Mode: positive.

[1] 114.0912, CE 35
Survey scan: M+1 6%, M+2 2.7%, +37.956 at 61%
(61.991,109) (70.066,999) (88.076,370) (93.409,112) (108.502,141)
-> Likely formula C6H11NO ([M+H]+, ion C6H12NO+). tR 1056 s.
Peak formulas, by exact mass: 70.066 = C4H8N+; 88.076 = C4H10NO+
Ranked candidates for C6H13NO2 [M+H-H2O]+: 4-(2-Hydroxyethyl)morpholine, OCCN1CCOCC1 0.18; none of these 0.82

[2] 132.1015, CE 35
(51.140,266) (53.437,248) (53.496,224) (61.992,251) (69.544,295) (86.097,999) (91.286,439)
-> Ion formula C6H14NO2+; adduct and structure open. This scan alone may not settle the call. Some main peaks are unassigned, so the spectrum may be mixed. The spectrum may be mixed. tR 1049 s.

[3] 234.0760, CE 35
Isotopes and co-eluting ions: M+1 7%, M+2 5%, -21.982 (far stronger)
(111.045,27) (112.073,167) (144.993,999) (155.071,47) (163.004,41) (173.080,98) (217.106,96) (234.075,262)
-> [M+Na]+ of C7H17NO4S; best candidate, uncertain: C[N+](C)(CCO)CCCS(=O)(=O)[O-]. Likely class: Organic sulfonic acids and derivatives. tR 1046 s.
Peak formulas, by exact mass: 112.073 = C4H11NNaO+; 144.993 = C3H6NaO3S+; 163.004 = C3H8NaO4S+; 234.075 = C7H17NNaO4S+ (precursor)
Ranked candidates for C7H17NO4S [M+Na]+: C[N+](C)(CCO)CCCS(=O)(=O)[O-] 0.59; none of these 0.41

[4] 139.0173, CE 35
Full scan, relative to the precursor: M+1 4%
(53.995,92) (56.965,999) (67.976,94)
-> Probably not a sample metabolite as such: calcium adduct ion, CaC4H7N2O+. This scan alone may not settle the call. tR 1043 s.

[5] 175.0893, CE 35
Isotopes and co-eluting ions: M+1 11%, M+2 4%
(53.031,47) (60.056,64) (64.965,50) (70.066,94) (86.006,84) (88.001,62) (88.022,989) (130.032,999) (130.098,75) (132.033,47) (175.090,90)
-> Best ion formula, uncertain: C7H15N2OS+. tR 1050 s.
Peak formulas, by exact mass: 70.066 = C4H8N+; 86.006 = C3H4NS+; 88.022 = C3H6NS+; 130.032 = C5H8NOS+; 175.090 = C7H15N2OS+ (precursor)
Ranked candidates for C7H14N2OS [M+H]+: N,N-dimethylmorpholine-4-carbothioamide, CN(C)C(=S)N1CCOCC1 0.22; none of these 0.78

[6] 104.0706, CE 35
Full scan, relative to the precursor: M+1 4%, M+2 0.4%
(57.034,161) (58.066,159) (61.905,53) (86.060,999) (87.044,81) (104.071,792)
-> [M+H]+ of C4H9NO2; best candidate, uncertain: 3-aminoisobutanoic acid, CC(CN)C(=O)O. tR 1053 s.
Peak formulas, by exact mass: 57.034 = C3H5O+; 58.066 = C3H8N+; 86.060 = C4H8NO+; 87.044 = C4H7O2+; 104.071 = C4H10NO2+ (precursor)
Ranked candidates for C4H9NO2 [M+H]+: 3-aminoisobutanoic acid, CC(CN)C(=O)O 0.62; none of these 0.38

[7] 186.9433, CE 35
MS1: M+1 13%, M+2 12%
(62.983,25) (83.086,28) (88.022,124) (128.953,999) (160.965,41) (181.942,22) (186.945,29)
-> Likely inorganic or metal-containing ion. tR 1053 s.

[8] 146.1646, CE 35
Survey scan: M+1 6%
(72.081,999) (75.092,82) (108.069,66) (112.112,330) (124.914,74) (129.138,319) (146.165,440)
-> [M+H]+ of C7H19N3; best candidate, uncertain: spermidine, NCCCCNCCCN. Likely class: Organonitrogen compounds. tR 1046 s.
Peak formulas, by exact mass: 72.081 = C4H10N+; 75.092 = C3H11N2+; 129.138 = C7H17N2+; 146.165 = C7H20N3+ (precursor)
Ranked candidates for C7H19N3 [M+H]+: spermidine, NCCCCNCCCN 0.60; none of these 0.40

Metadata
Organism or sample type: Mus musculus
Acquired on: Thermo Q Exactive Orbitrap
Study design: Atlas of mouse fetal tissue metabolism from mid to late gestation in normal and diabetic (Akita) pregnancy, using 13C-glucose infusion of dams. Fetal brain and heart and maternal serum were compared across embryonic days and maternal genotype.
Genotype: wild type dam
Treatment: 13C-glucose infusion of dam for 3 hours
Health: normal pregnancy (euglycemic)
Time: embryonic day 10
Material: fetal brain
Data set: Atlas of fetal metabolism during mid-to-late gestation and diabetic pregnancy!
